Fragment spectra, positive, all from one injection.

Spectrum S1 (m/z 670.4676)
- above 70% of base peak: 653.4392 [C40H61O7+ (loss of NH3)]
- 30-70%: 670.4663 [C40H64NO7+ (precursor)]
- 10-30%: 119.0857 [C9H11+]
- below 10%: 533.3808
Which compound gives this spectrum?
C40H64NO7+; most likely C40H60O7 as [M+NH4]+. No structure assigned. (p = 0.79). tR 330 s.
Possible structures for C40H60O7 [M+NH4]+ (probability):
  CCCCCCCCCCCCCCCCCC(=O)OCC(O)C1OC(c2ccc(C)cc2)OC2COC(c3ccc(C)cc3)OC21 0.30
  CCCCCCCCCCCCCCCCCC(=O)OCC(O)C1OC(c2ccc(C)c(C)c2)OC2COC(c3ccccc3)OC21 (in silico) 0.03
  CCCCCCCCCCCCCCCC(=O)OCC(O)C1OC(c2ccc(CC)cc2)OC2COC(c3ccc(CC)cc3)OC21 (in silico) 0.03
  not listed 0.64

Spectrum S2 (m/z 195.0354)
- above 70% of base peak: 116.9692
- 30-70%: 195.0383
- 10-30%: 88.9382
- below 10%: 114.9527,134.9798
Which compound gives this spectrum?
Reads as inorganic or metal-containing ion. (p = 0.80). tR 340 s.

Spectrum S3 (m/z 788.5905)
- above 70% of base peak: 730.5370 [C40H77NO8P+ (loss of C2H6N2)]
- 10-30%: 184.0736 [C5H15NO4P+],788.5861 [C42H83N3O8P+ (precursor)]
Best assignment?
Best ion formula, uncertain: C42H83N3O8P+. (p = 0.58). tR 343 s.
Possible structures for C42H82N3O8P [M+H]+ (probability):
  CCCCCCCCCCCCCCCC(=O)OCC(COP(=O)([O-])OCC[N+](C)(C)C)OC(=O)CCCCCCCCCCCCC1(CCCC)N=N1 0.14
  CCCCCCCCCCCCCCCCCC(=O)OCC(COP(=O)([O-])OCC[N+](C)(C)C)OC(=O)CCCCCCCCCCC1(CCCC)N=N1 0.05
  CCCCCCCCCCCCCCCCCC(=O)OCC(COP(=O)([O-])OCC[N+](C)(C)C)OC(=O)CCCCC1(CCCCCCCCCC)N=N1 0.03
  not listed 0.78

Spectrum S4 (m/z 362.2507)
- above 70% of base peak: 362.2539 [C18H36NO6+ (precursor)]
- 30-70%: 215.1820,251.2003 [C16H27O2+],326.2317 [C18H32NO4+ (loss of 2 H2O)],344.2407
- 10-30%: 121.0996,233.1920 [C16H25O+],308.2180
- below 10%: 76.0411,153.1283 [C10H17O+]
Which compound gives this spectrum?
C18H36NO6+; most likely C18H35NO6 as [M+H]+. No structure assigned. A better scan would help confirm this. (p = 0.85). tR 341 s.
Possible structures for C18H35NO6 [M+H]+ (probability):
  O=C(O)CNC(=O)CCCCCCCC(O)C(O)CCCCCCO (in silico) 0.15
  not listed 0.85

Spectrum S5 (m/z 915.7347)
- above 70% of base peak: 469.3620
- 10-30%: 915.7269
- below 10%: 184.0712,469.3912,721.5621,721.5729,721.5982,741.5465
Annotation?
Best ion formula, uncertain: C58H100NaO6+. A better scan would help confirm this. tR 337 s.

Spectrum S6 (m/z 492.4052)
- above 70% of base peak: 429.3730 [C29H49O2+ (loss of CH5NO2)]
- 10-30%: 363.1729,419.2302,475.2949
- below 10%: 165.0913 [C10H13O2+],251.0491,307.1080,447.3451 [C28H47O4+ (loss of C2H7N)]
Annotation?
Best ion formula, uncertain: C30H54NO4+. The call may need more than this one scan. (p = 0.54). tR 334 s.

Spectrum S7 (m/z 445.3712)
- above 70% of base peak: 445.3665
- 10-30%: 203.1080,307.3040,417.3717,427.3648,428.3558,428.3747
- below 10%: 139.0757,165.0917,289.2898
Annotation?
No annotation. tR 335 s.

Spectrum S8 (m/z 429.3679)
- above 70% of base peak: 165.0916 [C10H13O2+]
- 30-70%: 429.3718 [C29H49O2+ (precursor)]
- 10-30%: 383.3344 [C27H43O+ (loss of C2H6O)]
- below 10%: 59.0624,179.1068 [C11H15O2+],205.1221 [C13H17O2+],371.0542,384.3287
Which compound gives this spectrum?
Best ion formula, uncertain: C29H49O2+. (p = 0.60). tR 315 s.
Possible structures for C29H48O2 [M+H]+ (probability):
  Cc1c(C)c2c(c(C)c1O)CCC(C)(C=CCC(C)CCCC(C)CCCC(C)C)O2 0.26
  C=C(C)C(CCC(C)CCCC(C)C)CCC1(C)CCc2c(C)c(O)c(C)c(C)c2O1 0.03
  Cc1c(C)c2c(c(C)c1O)CCC(C)(CCCC(C)CCCC(C)CCC1CC1C)O2 0.03
  not listed 0.68

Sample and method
Organism or sample type: Homo sapiens
This injection: material: serum; time: baseline; clinical group: no significant arthralgia, stayed on therapy; method: positive mode; treatment: before aromatase inhibitor therapy
Project: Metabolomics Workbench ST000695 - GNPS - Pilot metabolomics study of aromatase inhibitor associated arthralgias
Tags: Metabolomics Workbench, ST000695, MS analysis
